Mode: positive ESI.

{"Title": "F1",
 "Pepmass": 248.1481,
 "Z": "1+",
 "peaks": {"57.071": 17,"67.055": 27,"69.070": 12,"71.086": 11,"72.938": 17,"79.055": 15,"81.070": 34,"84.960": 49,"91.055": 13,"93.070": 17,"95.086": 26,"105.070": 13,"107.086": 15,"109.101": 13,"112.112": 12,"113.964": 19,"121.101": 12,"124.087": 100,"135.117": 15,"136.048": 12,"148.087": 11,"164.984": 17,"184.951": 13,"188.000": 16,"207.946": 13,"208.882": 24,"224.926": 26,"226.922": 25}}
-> Fragments with one fitting formula: 135.117 C10H15+, 124.087 C6H10N3+, 112.112 C7H14N+, 109.101 C8H13+, 107.086 C8H11+, 105.070 C8H9+, 95.086 C7H11+, 93.070 C7H9+, 91.055 C7H7+, 81.070 C6H9+, 79.055 C6H7+, 71.086 C5H11+, 69.070 C5H9+, 67.055 C5H7+. Observed at 363 s.

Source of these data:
Mass spectrometer: Q Exactive Plus
Study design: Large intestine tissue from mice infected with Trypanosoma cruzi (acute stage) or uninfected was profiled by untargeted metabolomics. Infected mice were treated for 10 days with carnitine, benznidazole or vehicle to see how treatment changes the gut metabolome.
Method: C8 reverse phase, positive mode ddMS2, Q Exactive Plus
Run type: blank
Title: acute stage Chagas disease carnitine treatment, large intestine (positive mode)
